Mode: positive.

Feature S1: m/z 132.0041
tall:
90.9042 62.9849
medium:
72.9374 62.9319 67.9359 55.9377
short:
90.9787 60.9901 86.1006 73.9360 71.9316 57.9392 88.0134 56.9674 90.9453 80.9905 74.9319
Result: Reads as inorganic or metal-containing ion. Estimated probability 0.80. Elutes at 2420 s.

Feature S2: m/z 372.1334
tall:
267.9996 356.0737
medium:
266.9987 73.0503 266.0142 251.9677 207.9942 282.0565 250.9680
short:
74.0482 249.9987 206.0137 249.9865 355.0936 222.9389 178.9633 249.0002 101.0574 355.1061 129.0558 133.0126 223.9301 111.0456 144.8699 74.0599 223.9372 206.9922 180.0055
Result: By mass alone: 129.0558 C6H9O3+, 74.0599 C3H8NO+. No formula scored well. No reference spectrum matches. Elutes at 2441 s.

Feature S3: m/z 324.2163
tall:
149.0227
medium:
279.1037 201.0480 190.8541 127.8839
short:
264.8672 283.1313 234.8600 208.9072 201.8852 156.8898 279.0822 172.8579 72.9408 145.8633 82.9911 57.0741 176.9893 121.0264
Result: Tentative composition C18H30NO4+. Some main peaks are unassigned, so the spectrum may be mixed. Elutes at 2448 s.

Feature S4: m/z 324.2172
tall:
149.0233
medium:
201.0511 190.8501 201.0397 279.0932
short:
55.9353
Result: C18H30NO4+; most likely C18H26O4 as [M+NH4]+. No structure assigned. Likely class: Benzene and substituted derivatives. Estimated probability 0.82. Elutes at 2444 s.
Possible structures for C18H26O4 [M+NH4]+ (probability): Dipentyl phthalate, CCCCCOC(=O)c1ccccc1C(=O)OCCCCC 0.30; Diisopentyl phthalate, CC(C)CCOC(=O)c1ccccc1C(=O)OCCC(C)C 0.05; Monoisodecyl phthalate, CC(C)CCCCCCCOC(=O)c1ccccc1C(=O)O 0.05; CCC(C)COC(=O)c1ccccc1C(=O)OCC(C)CC 0.04; something else 0.56
Assigned peaks: 149.0233: C8H5O3+

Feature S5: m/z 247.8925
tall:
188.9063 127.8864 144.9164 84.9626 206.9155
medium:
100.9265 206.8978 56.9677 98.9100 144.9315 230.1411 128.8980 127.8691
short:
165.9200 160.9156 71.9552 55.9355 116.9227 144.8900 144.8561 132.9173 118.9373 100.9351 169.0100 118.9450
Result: Reads as inorganic or metal-containing ion. A better scan would help confirm this. Estimated probability 0.78. Elutes at 2419 s.

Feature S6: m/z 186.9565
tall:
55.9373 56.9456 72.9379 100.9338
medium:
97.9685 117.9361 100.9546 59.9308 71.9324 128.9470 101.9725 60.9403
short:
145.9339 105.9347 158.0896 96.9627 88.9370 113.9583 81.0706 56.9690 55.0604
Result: Reads as inorganic or metal-containing ion. Estimated probability 0.80. Elutes at 2420 s.

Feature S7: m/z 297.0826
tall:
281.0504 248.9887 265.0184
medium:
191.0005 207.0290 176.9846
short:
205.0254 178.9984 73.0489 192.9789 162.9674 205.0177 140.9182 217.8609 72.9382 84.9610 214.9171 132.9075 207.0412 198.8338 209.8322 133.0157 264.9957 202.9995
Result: Reads as siloxane background ion. Estimated probability 0.95. Elutes at 2427 s.

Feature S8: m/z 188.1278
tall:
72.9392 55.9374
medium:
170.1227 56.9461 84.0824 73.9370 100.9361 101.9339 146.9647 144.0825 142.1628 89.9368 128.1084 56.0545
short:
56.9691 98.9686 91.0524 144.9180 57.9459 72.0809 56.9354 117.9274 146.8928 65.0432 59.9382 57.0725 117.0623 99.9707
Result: C9H18NO3+; most likely C9H17NO3 as [M+H]+. No structure assigned. Some main peaks are unassigned, so the spectrum may be mixed. Elutes at 2438 s.

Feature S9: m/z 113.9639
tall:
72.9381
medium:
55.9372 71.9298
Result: Reads as inorganic or metal-containing ion. Estimated probability 0.80. Elutes at 2421 s.

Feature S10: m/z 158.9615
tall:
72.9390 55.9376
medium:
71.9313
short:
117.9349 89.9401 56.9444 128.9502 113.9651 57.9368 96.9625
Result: Reads as inorganic or metal-containing ion. Estimated probability 0.80. Elutes at 2421 s.

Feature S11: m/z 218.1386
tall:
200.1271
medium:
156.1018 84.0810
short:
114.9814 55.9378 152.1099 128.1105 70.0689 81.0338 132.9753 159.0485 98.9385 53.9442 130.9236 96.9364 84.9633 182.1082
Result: Tentative composition C10H20NO4+. A better scan would help confirm this. Elutes at 2424 s.

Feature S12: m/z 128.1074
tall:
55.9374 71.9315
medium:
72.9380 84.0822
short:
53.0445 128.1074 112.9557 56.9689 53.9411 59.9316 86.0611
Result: Ion formula C7H14NO+; adduct and structure open. Some main peaks are unassigned, so the spectrum may be mixed. Elutes at 2427 s.

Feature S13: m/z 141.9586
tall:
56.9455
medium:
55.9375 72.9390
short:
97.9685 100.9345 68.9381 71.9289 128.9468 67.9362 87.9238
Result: Reads as inorganic or metal-containing ion. Estimated probability 0.80. Elutes at 2421 s.

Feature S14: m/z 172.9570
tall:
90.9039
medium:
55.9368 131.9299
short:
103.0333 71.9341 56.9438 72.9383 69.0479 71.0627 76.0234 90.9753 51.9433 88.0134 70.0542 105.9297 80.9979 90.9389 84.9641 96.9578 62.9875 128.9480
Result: Reads as inorganic or metal-containing ion. Estimated probability 0.80. Elutes at 2420 s.

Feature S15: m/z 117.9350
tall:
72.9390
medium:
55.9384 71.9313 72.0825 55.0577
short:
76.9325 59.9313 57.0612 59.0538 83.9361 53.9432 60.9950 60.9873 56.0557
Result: Reads as inorganic or metal-containing ion. Estimated probability 0.80. Elutes at 2422 s.

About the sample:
Source given for the study: vinegar
MS platform: Agilent 5977B,  TripleTOF5600
Material: commercial vinegar
Title: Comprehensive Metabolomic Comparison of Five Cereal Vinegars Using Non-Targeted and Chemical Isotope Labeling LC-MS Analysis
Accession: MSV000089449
